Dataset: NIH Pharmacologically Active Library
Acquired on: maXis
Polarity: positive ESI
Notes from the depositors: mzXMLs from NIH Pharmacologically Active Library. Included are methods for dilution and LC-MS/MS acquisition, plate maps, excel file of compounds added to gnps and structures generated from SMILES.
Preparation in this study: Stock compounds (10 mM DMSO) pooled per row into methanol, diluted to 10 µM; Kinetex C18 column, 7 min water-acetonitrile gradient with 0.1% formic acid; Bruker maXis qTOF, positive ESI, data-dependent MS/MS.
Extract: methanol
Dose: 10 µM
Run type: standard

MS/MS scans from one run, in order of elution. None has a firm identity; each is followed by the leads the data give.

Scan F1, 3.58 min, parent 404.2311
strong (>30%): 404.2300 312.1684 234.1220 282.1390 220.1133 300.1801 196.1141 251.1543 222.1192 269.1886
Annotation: [M+H]+ of C25H29N3O2; best candidate, uncertain: metergoline, CN1CC(CNC(=O)OCc2ccccc2)CC2c3cccc4c3c(cn4C)CC21. Likely class: Quinolines and derivatives. Confidence 0.58.
Ranked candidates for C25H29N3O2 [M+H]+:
  metergoline, CN1CC(CNC(=O)OCc2ccccc2)CC2c3cccc4c3c(cn4C)CC21 (0.58)
  other (0.42)
Peak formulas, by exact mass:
  404.2300 C25H30N3O2+ (precursor)
  312.1684 C18H22N3O2+
  269.1886 C19H25O+
  251.1543 C17H19N2+
  234.1220 C12H16N3O2+
  220.1133 C16H14N+

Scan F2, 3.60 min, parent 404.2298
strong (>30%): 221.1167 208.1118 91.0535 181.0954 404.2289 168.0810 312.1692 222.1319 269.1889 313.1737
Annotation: [M+H]+ of C25H29N3O2; best candidate, uncertain: metergoline, CN1CC(CNC(=O)OCc2ccccc2)CC2c3cccc4c3c(cn4C)CC21. Likely class: Quinolines and derivatives. Confidence 0.58.
Ranked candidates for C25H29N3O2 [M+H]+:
  metergoline, CN1CC(CNC(=O)OCc2ccccc2)CC2c3cccc4c3c(cn4C)CC21 (0.58)
  other (0.42)
Peak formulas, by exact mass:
  404.2289 C25H30N3O2+ (precursor)
  312.1692 C18H22N3O2+
  269.1889 C19H25O+
  208.1118 C15H14N+
  181.0954 C9H13N2O2+
  168.0810 C12H10N+
  91.0535 C7H7+

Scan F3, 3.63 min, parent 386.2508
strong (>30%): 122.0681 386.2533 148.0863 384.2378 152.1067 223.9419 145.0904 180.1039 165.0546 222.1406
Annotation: [M+H]+ of C21H31N5O2; best candidate, uncertain: buspirone, O=C1CC2(CCCC2)CC(=O)N1CCCCN1CCN(c2ncccn2)CC1. Confidence 0.58.
Ranked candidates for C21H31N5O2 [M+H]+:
  buspirone, O=C1CC2(CCCC2)CC(=O)N1CCCCN1CCN(c2ncccn2)CC1 (0.58)
  other (0.42)
Peak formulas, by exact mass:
  386.2533 C21H32N5O2+ (precursor)
  152.1067 C9H14NO+
  148.0863 C8H10N3+

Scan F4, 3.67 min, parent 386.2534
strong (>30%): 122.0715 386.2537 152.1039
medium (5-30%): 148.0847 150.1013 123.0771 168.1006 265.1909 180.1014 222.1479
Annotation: Likely buspirone, O=C1CC2(CCCC2)CC(=O)N1CCCCN1CCN(c2ncccn2)CC1 (C21H31N5O2, [M+H]+). Likely class: Diazinanes. Confidence 0.86.
Ranked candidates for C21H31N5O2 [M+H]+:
  buspirone, O=C1CC2(CCCC2)CC(=O)N1CCCCN1CCN(c2ncccn2)CC1 (0.86)
  other (0.14)
Peak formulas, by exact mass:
  386.2537 C21H32N5O2+ (precursor)
  265.1909 C15H25N2O2+
  222.1479 C13H20NO2+ (piece *CCCCN1C(=O)CC2(CCCC2)CC1=O)
  180.1014 C10H14NO2+ (piece *CN1C(=O)CC2(CCCC2)CC1=O)
  168.1006 C9H14NO2+ (piece *N1C(=O)CC2(CCCC2)CC1=O)
  150.1013 C8H12N3+
  148.0847 C8H10N3+
  122.0715 C6H8N3+

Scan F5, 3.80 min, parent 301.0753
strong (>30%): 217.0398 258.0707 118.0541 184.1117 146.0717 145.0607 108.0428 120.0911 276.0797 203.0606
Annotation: Ion formula probably C14H13N4O2S+. This scan alone may not settle the call.

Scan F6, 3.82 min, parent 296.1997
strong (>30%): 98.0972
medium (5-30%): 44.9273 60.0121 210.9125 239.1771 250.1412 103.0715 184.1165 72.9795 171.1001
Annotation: Ion formula probably C20H26NO+. Much of the strong signal is not assigned to this ion.

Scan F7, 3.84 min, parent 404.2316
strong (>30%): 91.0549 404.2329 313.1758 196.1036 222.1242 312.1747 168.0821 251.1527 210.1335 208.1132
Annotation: [M+H]+ of C25H29N3O2; best candidate, uncertain: metergoline, CN1CC(CNC(=O)OCc2ccccc2)CC2c3cccc4c3c(cn4C)CC21. Likely class: Quinolines and derivatives. Confidence 0.58.
Ranked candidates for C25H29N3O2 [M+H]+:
  metergoline, CN1CC(CNC(=O)OCc2ccccc2)CC2c3cccc4c3c(cn4C)CC21 (0.58)
  CN1CC(C(Cc2ccccc2)OC(N)=O)CC2c3cccc4c3c(cn4C)CC21 (0.06)
  other (0.36)
Peak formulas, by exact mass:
  404.2329 C25H30N3O2+ (precursor)
  312.1747 C23H22N+
  251.1527 C17H19N2+
  222.1242 C11H16N3O2+
  208.1132 C15H14N+
  168.0821 C12H10N+
  91.0549 C7H7+

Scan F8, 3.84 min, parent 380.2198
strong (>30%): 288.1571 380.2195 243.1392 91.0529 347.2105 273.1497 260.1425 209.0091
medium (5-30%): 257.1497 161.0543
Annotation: [M+H]+ of C24H29NO3; best candidate, uncertain: donepezil, COc1cc2c(cc1OC)C(=O)C(CC1CCN(Cc3ccccc3)CC1)C2.

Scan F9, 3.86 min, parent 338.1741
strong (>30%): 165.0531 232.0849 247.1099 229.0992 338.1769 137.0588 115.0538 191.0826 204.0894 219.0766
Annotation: [M+H]+ of C21H23NO3; best candidate, uncertain: Olopatadine, CN(C)CCC=C1c2ccccc2COc2ccc(CC(=O)O)cc21. Likely class: Benzoxepines. Confidence 0.58.
Ranked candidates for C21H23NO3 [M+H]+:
  Olopatadine, CN(C)CCC=C1c2ccccc2COc2ccc(CC(=O)O)cc21 (0.58)
  CN(C)CCC=C1c2ccccc2COc2cccc(CC(=O)O)c21 (0.07)
  CN(C)CCC=C1c2ccccc2COc2cc(CC(=O)O)ccc21 (0.04)
  other (0.31)
Peak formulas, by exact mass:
  338.1769 C21H24NO3+ (precursor)
  247.1099 C18H15O+
  229.0992 C18H13+
  165.0531 C9H9O3+
  137.0588 C8H9O2+
  115.0538 C9H7+

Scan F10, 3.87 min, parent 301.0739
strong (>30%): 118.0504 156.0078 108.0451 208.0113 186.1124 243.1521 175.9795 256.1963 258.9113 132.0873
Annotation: [M+H]+ of C14H12N4O2S; best candidate, uncertain: Sulfaquinoxaline, Nc1ccc(S(=O)(=O)Nc2cnc3ccccc3n2)cc1.

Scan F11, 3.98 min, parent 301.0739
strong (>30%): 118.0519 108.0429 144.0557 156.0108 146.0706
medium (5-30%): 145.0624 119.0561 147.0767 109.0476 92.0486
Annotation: Likely Sulfaquinoxaline, Nc1ccc(S(=O)(=O)Nc2cnc3ccccc3n2)cc1 (C14H12N4O2S, [M+H]+). Confidence 0.84.
Ranked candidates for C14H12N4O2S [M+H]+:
  Sulfaquinoxaline, Nc1ccc(S(=O)(=O)Nc2cnc3ccccc3n2)cc1 (0.84)
  4-amino-N-quinoxalin-6-ylbenzenesulfonamide, Nc1ccc(S(=O)(=O)Nc2ccc3nccnc3c2)cc1 (0.05)
  other (0.11)
Peak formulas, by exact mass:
  156.0108 C6H6NO2S+ (piece *S(=O)(=O)c1ccc(N)cc1)
  146.0706 C8H8N3+ (piece *Nc1cnc2ccccc2n1)
  144.0557 C8H6N3+ (piece *Nc1cnc2ccccc2n1)
  92.0486 C6H6N+ (piece *c1ccc(N)cc1)

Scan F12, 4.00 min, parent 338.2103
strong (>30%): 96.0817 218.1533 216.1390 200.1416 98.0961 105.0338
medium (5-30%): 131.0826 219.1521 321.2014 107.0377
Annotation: Tentatively lobeline, CN1C(CC(=O)c2ccccc2)CCCC1CC(O)c1ccccc1 or a related isomer (C22H27NO2, [M+H]+). Confidence 0.53.
Ranked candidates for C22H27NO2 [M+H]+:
  lobeline, CN1C(CC(=O)c2ccccc2)CCCC1CC(O)c1ccccc1 (0.32)
  CC1CCCC(CC(=O)c2ccccc2)(CC(O)c2ccccc2)N1 (0.04)
  other (0.64)
Peak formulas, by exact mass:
  218.1533 C14H20NO+
  216.1390 C14H18NO+
  200.1416 C14H18N+
  105.0338 C7H5O+
  98.0961 C6H12N+
  96.0817 C6H10N+

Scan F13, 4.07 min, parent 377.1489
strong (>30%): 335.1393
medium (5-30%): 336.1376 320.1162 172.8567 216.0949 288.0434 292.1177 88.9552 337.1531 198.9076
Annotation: Likely CCc1cc2c(=O)c(-c3nc4ccccc4n3C)c(C)oc2cc1OC(C)=O (C22H20N2O4, [M+H]+). This scan alone may not settle the call. Confidence 0.70.
Ranked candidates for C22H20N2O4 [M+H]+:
  CCc1cc2c(=O)c(-c3nc4ccccc4n3C)c(C)oc2cc1OC(C)=O (0.70)
  other (0.30)
Peak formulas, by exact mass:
  335.1393 C20H19N2O3+

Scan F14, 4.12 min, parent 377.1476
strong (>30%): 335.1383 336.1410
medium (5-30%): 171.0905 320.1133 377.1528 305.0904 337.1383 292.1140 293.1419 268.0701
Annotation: Likely CCc1cc2c(=O)c(-c3nc4ccccc4n3C)c(C)oc2cc1OC(C)=O (C22H20N2O4, [M+H]+). Confidence 0.86.
Ranked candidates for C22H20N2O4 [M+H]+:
  CCc1cc2c(=O)c(-c3nc4ccccc4n3C)c(C)oc2cc1OC(C)=O (0.86)
  other (0.14)
Peak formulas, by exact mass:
  377.1528 C22H21N2O4+ (precursor)
  335.1383 C20H19N2O3+
  305.0904 C18H13N2O3+
  171.0905 C11H11N2+

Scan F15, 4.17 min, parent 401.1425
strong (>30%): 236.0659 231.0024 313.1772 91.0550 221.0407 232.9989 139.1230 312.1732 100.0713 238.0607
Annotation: [M+H]+ of C22H25ClN2OS; best candidate, uncertain: Zuclopenthixol, OCCN1CCN(CCC=C2c3ccccc3Sc3ccc(Cl)cc32)CC1. Likely class: Benzothiazepines. Confidence 0.58.
Ranked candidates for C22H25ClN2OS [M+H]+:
  Zuclopenthixol, OCCN1CCN(CCC=C2c3ccccc3Sc3ccc(Cl)cc32)CC1 (0.58)
  other (0.42)
Peak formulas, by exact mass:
  231.0024 C13H8ClS+
  221.0407 C15H9S+
  139.1230 C8H15N2+
  91.0550 C7H7+

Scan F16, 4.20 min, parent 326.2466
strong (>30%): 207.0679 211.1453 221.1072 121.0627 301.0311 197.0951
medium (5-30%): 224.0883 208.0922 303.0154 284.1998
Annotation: Ion formula probably C22H32NO+. Much of the strong signal is not assigned to this ion.

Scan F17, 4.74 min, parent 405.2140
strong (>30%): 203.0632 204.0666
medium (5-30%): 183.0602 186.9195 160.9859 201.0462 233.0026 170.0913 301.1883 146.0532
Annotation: Composition C26H27F2N2+; not identified further. Much of the strong signal is not assigned to this ion.

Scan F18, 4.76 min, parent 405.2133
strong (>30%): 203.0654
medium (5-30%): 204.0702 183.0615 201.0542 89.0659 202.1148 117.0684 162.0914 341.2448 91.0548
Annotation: [M+H]+ of C26H26F2N2; best candidate, uncertain: flunarizine, Fc1ccc(C(c2ccc(F)cc2)N2CCN(CC=Cc3ccccc3)CC2)cc1. Likely class: Benzene and substituted derivatives. Confidence 0.58.
Ranked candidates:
  flunarizine, Fc1ccc(C(c2ccc(F)cc2)N2CCN(CC=Cc3ccccc3)CC2)cc1 as [M+H]+ (0.58)
  1-benzyl-4-[2-[bis(4-fluorophenyl)methoxy]ethyl]piperazine, Fc1ccc(C(OCCN2CCN(Cc3ccccc3)CC2)c2ccc(F)cc2)cc1 as [M+H-H2O]+ (0.03)
  other (0.39)
Peak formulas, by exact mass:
  203.0654 C13H9F2+
  183.0615 C13H8F+
  117.0684 C9H9+
  91.0548 C7H7+

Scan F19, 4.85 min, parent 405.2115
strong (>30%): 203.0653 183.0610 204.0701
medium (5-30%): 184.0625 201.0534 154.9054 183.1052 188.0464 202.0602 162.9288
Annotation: [M+H]+ of C26H26F2N2; best candidate, uncertain: flunarizine, Fc1ccc(C(c2ccc(F)cc2)N2CCN(CC=Cc3ccccc3)CC2)cc1. Confidence 0.64.
Ranked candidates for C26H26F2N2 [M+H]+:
  flunarizine, Fc1ccc(C(c2ccc(F)cc2)N2CCN(CC=Cc3ccccc3)CC2)cc1 (0.64)
  other (0.36)
Peak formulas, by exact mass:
  203.0653 C13H9F2+
  183.0610 C13H8F+

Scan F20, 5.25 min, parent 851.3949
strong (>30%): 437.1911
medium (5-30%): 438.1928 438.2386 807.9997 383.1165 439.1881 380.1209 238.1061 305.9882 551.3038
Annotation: Ion formula probably C48H60NaO12+. This scan alone may not settle the call. Confidence 0.77.

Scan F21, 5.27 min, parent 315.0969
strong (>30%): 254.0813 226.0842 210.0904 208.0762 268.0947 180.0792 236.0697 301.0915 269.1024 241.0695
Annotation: Ion formula probably C16H15N2O5+. Confidence 0.70.
Ranked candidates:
  COC(=O)C1=C(C)NC(C)=C(C(=O)O)C1c1cccc([N+](=O)[O-])c1 as [M+H-H2O]+ (0.16)
  COC(=O)c1cc(-c2cccc([N+](=O)[O-])c2)c(=O)n2c1CCC2 as [M+H]+ (0.08)
  COC(=O)c1c(C)nc(C)c(C=O)c1-c1cccc([N+](=O)[O-])c1 as [M+H]+ (in silico) (0.03)
  other (0.73)
Peak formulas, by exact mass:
  254.0813 C15H12NO3+
  236.0697 C15H10NO2+
  226.0842 C14H12NO2+
  210.0904 C14H12NO+
  208.0762 C14H10NO+
  180.0792 C13H10N+

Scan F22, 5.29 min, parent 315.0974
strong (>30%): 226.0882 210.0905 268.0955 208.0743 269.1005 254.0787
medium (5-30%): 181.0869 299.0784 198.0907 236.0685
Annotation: Ion formula probably C16H15N2O5+. Confidence 0.70.
Ranked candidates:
  COC(=O)C1=C(C)NC(C)=C(C(=O)O)C1c1cccc([N+](=O)[O-])c1 as [M+H-H2O]+ (0.16)
  COC(=O)c1cc(-c2cccc([N+](=O)[O-])c2)c(=O)n2c1CCC2 as [M+H]+ (0.08)
  COC(=O)c1c(C)nc(C)c(C=O)c1-c1cccc([N+](=O)[O-])c1 as [M+H]+ (in silico) (0.03)
  other (0.73)
Peak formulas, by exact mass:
  254.0787 C15H12NO3+
  236.0685 C15H10NO2+
  226.0882 C14H12NO2+
  210.0905 C14H12NO+
  208.0743 C14H10NO+
  198.0907 C13H12NO+

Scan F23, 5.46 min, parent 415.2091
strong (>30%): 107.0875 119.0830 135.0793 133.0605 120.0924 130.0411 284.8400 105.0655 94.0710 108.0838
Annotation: Ion formula probably C24H31O6+. Much of the strong signal is not assigned to this ion.

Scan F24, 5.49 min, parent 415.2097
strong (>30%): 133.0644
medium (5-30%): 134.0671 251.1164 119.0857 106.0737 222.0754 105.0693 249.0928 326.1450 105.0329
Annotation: Likely formula C22H32O6 ([M+Na]+, ion C22H32NaO6+). This scan alone may not settle the call. Confidence 0.76.
Ranked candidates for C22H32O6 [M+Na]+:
  CC(=O)OCC(=CC(=O)O)CCC1C(C=O)=CC(O)C2C(C)(C)CCCC12C (0.24)
  other (0.76)
Peak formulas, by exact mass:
  133.0644 C9H9O+
  119.0857 C9H11+
  105.0693 C8H9+
  105.0329 C7H5O+

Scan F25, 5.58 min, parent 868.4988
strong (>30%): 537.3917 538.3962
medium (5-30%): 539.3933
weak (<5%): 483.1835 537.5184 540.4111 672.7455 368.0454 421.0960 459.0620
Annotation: Ion formula probably C45H74NO15+. This scan alone may not settle the call. Confidence 0.76.
Peak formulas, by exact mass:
  540.4111 C27H58NO9+
  539.3933 C31H55O7+
  537.5184 C35H69O3+
  483.1835 C23H31O11+

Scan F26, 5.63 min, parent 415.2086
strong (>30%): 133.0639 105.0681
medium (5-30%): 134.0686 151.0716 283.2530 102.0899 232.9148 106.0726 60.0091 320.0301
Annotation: Ion formula probably C24H31O6+. This scan alone may not settle the call. Confidence 0.75.
Peak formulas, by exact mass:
  133.0639 C9H9O+
  105.0681 C8H9+

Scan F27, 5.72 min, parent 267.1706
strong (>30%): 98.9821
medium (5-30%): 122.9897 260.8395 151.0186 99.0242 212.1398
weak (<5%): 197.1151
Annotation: Likely formula C12H27O4P ([M+H]+, ion C12H28O4P+). This scan alone may not settle the call. Confidence 0.75.
Peak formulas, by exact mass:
  98.9821 H4O4P+

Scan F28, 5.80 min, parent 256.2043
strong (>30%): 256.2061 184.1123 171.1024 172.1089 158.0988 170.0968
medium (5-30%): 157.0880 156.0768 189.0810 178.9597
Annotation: Ion formula probably C18H26N+. Much of the strong signal is not assigned to this ion.

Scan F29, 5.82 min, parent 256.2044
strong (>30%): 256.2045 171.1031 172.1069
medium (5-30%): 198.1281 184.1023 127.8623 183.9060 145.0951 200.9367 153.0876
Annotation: Ion formula probably C18H26N+. This scan alone may not settle the call. Much of the strong signal is not assigned to this ion.

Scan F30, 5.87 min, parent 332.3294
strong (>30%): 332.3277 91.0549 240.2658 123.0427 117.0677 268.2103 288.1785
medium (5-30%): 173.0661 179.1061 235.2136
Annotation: Ion formula probably C23H42N+. This scan alone may not settle the call. Much of the strong signal is not assigned to this ion.
